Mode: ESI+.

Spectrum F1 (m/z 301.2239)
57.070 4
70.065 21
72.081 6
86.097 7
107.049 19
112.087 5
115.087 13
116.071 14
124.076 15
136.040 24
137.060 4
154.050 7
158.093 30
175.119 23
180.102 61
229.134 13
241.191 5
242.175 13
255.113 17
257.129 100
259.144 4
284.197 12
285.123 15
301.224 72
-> Best ion formula, uncertain: C14H29N4O3+. Elutes at 3.1 min.

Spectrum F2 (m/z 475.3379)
55.055 5 C4H7+
60.045 7 C2H6NO+
70.065 26 C4H8N+
72.081 10 C4H10N+
81.070 6 C6H9+
84.081 54 C5H10N+
86.097 13 C5H12N+
109.101 9 C8H13+
111.044 5 C6H7O2+
120.081 24 C8H10N+
126.091 5 C7H12NO+
128.071 17 C6H10NO2+
130.050 6 C5H8NO3+
130.087 48 C6H12NO2+
136.076 6 C8H10NO+
139.112 26 C9H15O+
147.113 31 C6H15N2O2+
155.107 17 C9H15O2+
172.097 6 C8H14NO3+
173.118 25 C9H17O3+
189.124 24 C8H17N2O3+
191.107 7 C12H15O2+
193.123 8 C12H17O2+
211.133 26 C12H19O3+
223.133 7 C13H19O3+
229.155 21 C11H21N2O3+
271.202 60 C14H27N2O3+
272.204 7
275.201 8
293.211 100
294.215 28
311.222 75 C18H31O4+
312.226 16
343.224 20 C17H31N2O5+
344.226 5
475.337 15 precursor
-> Best ion formula, uncertain: C24H47N2O7+. Elutes at 3.2 min.

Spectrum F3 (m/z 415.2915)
70.065 8 C4H8N+
72.081 16 C4H10N+
86.097 100 C5H12N+
127.087 8 C6H11N2O+
143.118 16 C7H15N2O+
159.092 10 C10H11N2+
170.060 4 C11H8NO+
171.113 10 C8H15N2O2+
187.087 5 C11H11N2O+
188.071 6 C11H10NO2+
199.181 6 C11H23N2O+
245.186 13 C12H25N2O3+
258.160 6
272.176 7
284.197 6 C14H26N3O3+
286.155 6
301.154 4
-> [M+H]+ of C20H38N4O5; a weak lead is CC(C)CC(NC(=O)C(CC(C)C)NC(=O)C(NC(=O)C(C)N)C(C)C)C(=O)O or something close to it. Likely class: Polypeptides. Elutes at 3.0 min.

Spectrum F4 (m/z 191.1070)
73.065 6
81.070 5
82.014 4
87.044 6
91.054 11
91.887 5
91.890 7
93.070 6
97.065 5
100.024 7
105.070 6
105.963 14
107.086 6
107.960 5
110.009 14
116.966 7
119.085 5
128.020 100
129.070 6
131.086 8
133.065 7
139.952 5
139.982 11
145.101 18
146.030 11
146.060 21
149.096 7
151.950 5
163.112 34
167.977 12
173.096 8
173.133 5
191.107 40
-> The ion is C12H15O2+. A better scan would help confirm this. Some main peaks are unassigned, so the spectrum may be mixed. Elutes at 3.3 min.

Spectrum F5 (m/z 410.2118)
70.065 9 C4H8N+
72.081 26 C4H10N+
86.096 11 C5H12N+
104.053 13 C4H10NS+
120.081 100 C8H10N+
132.081 10 C9H10N+
166.086 10 C9H12NO2+
172.115 7 C9H18NS+
187.087 5 C11H11N2O+
203.118 9 C12H15N2O+
206.100 6 C12H16NS+
216.113 6 C12H14N3O+
217.137 15 C10H21N2OS+
219.149 60 C13H19N2O+
244.108 5 C13H14N3O2+
245.132 5
247.144 18 C14H19N2O2+
251.121 19 C13H19N2OS+
279.116 4 C14H19N2O2S+
-> C20H32N3O4S+; most likely C20H31N3O4S as [M+H]+. No structure assigned. Likely class: Polypeptides. Elutes at 3.0 min.
Possible structures for C20H31N3O4S [M+H]+ (probability): Met-Phe-Leu, CSCCC(N)C(=O)NC(Cc1ccccc1)C(=O)NC(CC(C)C)C(=O)O, p=30% | Met-Phe-Ile, CCC(C)C(NC(=O)C(Cc1ccccc1)NC(=O)C(N)CCSC)C(=O)O, p=6% | something else, p=64%

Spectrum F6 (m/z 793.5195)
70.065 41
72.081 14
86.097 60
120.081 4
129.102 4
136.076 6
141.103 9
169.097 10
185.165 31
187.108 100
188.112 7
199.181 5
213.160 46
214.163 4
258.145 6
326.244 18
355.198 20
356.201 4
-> Low-mass fragments fit 169.097 C8H13N2O2+, 141.103 C7H13N2O+, 136.076 C8H10NO+, 86.097 C5H12N+, 72.081 C4H10N+, 70.065 C4H8N+. Elutes at 3.1 min.

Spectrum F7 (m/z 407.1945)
56.050 4 C3H6N+
70.065 12 C4H8N+
72.081 7 C4H10N+
84.081 11 C5H10N+
86.097 24 C5H12N+
89.060 4
110.071 4
116.071 4 C5H10NO2+
120.081 19 C8H10N+
127.039 3 C6H7O3+
129.102 5 C6H13N2O+
130.066 3 C9H8N+
132.081 17 C9H10N+
136.076 8 C8H10NO+
159.092 6 C10H11N2+
162.091 4 C10H12NO+
166.086 4 C9H12NO2+
170.060 4 C11H8NO+
182.082 4 C9H12NO3+
187.087 9 C11H11N2O+
199.087 5 C12H11N2O+
216.113 9
225.076 8 C12H12NNaO2+•
244.108 10 C13H17NaO3+•
249.160 4 C14H21N2O2+
281.103 7 C15H16NNaO3+•
283.097 14 C17H15O4+
284.100 10
291.195 4 C18H27O3+
325.108 4
326.110 6
362.092 7
371.113 7
372.115 7
390.123 33
407.194 100 precursor
-> C22H28N2NaO4+; most likely C22H28N2O4 as [M+Na]+. No structure assigned. This ion alone may not settle the call. Elutes at 3.0 min.

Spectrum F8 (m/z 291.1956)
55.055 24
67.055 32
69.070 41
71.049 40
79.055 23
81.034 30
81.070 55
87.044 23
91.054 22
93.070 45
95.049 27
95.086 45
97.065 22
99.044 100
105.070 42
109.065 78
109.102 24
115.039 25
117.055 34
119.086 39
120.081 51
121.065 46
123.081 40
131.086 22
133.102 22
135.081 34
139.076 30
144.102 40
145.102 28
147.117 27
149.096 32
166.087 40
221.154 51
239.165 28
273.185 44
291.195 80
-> Losses from the precursor: H2O to 273.185. Low-mass fragments fit 149.096 C10H13O+, 147.117 C11H15+, 145.102 C11H13+, 139.076 C8H11O2+, 135.081 C9H11O+, 133.102 C10H13+, 131.086 C10H11+, 123.081 C8H11O+, 121.065 C8H9O+, 119.086 C9H11+, 117.055 C5H9O3+, 115.039 C5H7O3+, 109.102 C8H13+, 109.065 C7H9O+, 105.070 C8H9+, 99.044 C5H7O2+, 97.065 C6H9O+, 95.086 C7H11+, 95.049 C6H7O+, 93.070 C7H9+, 91.054 C7H7+, 87.044 C4H7O2+, 81.070 C6H9+, 81.034 C5H5O+, 79.055 C6H7+, 71.049 C4H7O+, 69.070 C5H9+, 67.055 C5H7+, 55.055 C4H7+. Elutes at 3.2 min.

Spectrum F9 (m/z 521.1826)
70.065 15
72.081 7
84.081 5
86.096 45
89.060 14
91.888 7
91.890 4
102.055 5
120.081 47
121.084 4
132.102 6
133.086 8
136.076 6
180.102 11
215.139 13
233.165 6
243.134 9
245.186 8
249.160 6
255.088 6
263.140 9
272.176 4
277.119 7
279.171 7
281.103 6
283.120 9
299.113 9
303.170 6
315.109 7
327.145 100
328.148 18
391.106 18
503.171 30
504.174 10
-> Losses from the precursor: H2O to 503.171. Low-mass fragments fit 136.076 C8H10NO+, 133.086 C6H13O3+, 132.102 C6H14NO2+, 120.081 C8H10N+, 89.060 C4H9O2+, 86.096 C5H12N+, 84.081 C5H10N+, 72.081 C4H10N+, 70.065 C4H8N+. Elutes at 3.2 min.

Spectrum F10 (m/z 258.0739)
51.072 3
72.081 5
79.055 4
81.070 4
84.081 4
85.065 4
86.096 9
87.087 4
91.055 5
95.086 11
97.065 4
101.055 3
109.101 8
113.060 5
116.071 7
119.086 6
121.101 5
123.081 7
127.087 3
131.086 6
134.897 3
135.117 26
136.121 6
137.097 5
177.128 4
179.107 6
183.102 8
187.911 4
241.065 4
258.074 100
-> The ion is C12H13NNaO4+. This ion alone may not settle the call. Elutes at 3.0 min.

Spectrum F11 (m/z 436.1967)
56.050 12 C3H6N+
65.081 12
69.070 17 C5H9+
70.065 40 C4H8N+
72.081 23 C4H10N+
81.070 28 C6H9+
84.081 44 C5H10N+
86.097 54 C5H12N+
89.060 17 C4H9O2+
97.056 15
105.070 17 C8H9+
108.983 14
116.071 22 C5H10NO2+
118.117 14
120.072 14
120.081 100 C8H10N+
124.076 16 C7H10NO+
124.960 16
143.961 16
149.024 38 C8H5O3+
151.099 35 C9H13NO+•
165.091 20 C10H13O2+
166.086 54 C9H12NO2+
167.034 16 C8H7O4+
181.105 14
191.129 14
201.876 13
204.102 18 C12H14NO2+
211.132 16
259.205 15
273.159 17
273.184 30
291.196 39 C18H27O3+
306.242 20
380.330 16
419.238 16
-> Best ion formula, uncertain: C22H30NO8+. Elutes at 3.3 min.

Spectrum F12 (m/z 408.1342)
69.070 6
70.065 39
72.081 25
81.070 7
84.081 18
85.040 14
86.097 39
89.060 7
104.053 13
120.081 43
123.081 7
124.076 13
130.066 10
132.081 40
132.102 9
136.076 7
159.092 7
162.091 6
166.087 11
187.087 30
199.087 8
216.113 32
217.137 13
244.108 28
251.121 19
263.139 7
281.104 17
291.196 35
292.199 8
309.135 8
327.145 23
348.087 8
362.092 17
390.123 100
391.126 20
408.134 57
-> Losses from the precursor: C2H6O to 362.092. Low-mass fragments fit 166.087 C9H12NO2+, 159.092 C10H11N2+, 136.076 C8H10NO+, 132.102 C6H14NO2+, 132.081 C9H10N+, 130.066 C9H8N+, 124.076 C7H10NO+, 123.081 C8H11O+, 120.081 C8H10N+, 89.060 C4H9O2+, 86.097 C5H12N+, 85.040 C3H5N2O+, 84.081 C5H10N+, 81.070 C6H9+, 72.081 C4H10N+, 70.065 C4H8N+, 69.070 C5H9+. Ranked ion formulas (unconfirmed): C17H22N5O5S+ (score 0.09, explains 90%). Elutes at 3.1 min.

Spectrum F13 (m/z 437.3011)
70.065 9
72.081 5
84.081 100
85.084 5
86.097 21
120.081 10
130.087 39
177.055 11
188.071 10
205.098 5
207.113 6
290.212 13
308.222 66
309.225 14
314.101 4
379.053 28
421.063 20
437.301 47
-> Ranked ion formulas (unconfirmed): C24H41N2O5+ (score 0.50, explains 74%). Under C24H41N2O5+: peaks explained: 308.222 C18H30NO3+, 290.212 C18H28NO2+, 207.113 C11H15N2O2+, 205.098 C11H13N2O2+, 188.071 C11H10NO2+, 177.055 C10H9O3+, 130.087 C6H12NO2+, 120.081 C8H10N+, 86.097 C5H12N+, 84.081 C5H10N+, 72.081 C4H10N+, 70.065 C4H8N+. Elutes at 3.0 min.

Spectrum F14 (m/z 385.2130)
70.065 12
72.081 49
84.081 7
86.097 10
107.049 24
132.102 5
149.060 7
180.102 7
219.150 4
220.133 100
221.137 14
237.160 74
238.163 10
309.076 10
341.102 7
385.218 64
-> Low-mass fragments fit 107.049 C7H7O+, 86.097 C5H12N+, 84.081 C5H10N+, 72.081 C4H10N+, 70.065 C4H8N+. Ranked ion formulas (unconfirmed): C22H29N2O4+ (score 0.26, explains 77%). Elutes at 3.0 min.

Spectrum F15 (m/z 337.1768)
70.065 4 C4H8N+
84.081 5 C5H10N+
86.097 7 C5H12N+
124.076 24 C7H10NO+
136.076 8 C8H10NO+
164.071 100 C9H10NO2+
165.074 12
180.048 9
182.082 94 C9H12NO3+
183.085 13
198.059 8
-> Best ion formula, uncertain: C17H25N2O5+. A better scan would help confirm this. Elutes at 3.1 min.

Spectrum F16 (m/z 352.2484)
70.065 2 C4H8N+
84.081 3 C5H10N+
86.097 8 C5H12N+
93.070 2 C7H9+
95.086 3 C7H11+
120.081 3 C8H10N+
123.080 2 C8H11O+
124.076 2 C7H10NO+
135.044 7 C8H7O2+
135.081 2 C9H11O+
136.076 2 C8H10NO+
137.060 6 C8H9O2+
152.071 5 C8H10NO2+
154.086 5 C8H12NO2+
164.071 10 C9H10NO2+
166.086 2 C9H12NO2+
177.091 2 C11H13O2+
180.066 8 C9H10NO3+
182.082 9 C9H12NO3+
183.085 2
205.086 3
233.118 5
254.123 4
255.174 3 C18H23O+
272.201 6 C18H26NO+
273.185 6 C18H25O2+
273.205 2
275.129 4
290.176 3 C17H24NO3+
290.211 16 C18H28NO2+
291.195 9 C18H27O3+
291.214 4
300.876 2
322.679 2
328.881 2
352.248 100 precursor
-> C20H34NO4+; most likely C20H33NO4 as [M+H]+. No structure assigned. Elutes at 3.2 min.
Possible structures for C20H33NO4 [M+H]+ (probability): CCCCCCCCCCCNC(Cc1ccc(O)c(O)c1)C(=O)O, p=41% | something else, p=59%

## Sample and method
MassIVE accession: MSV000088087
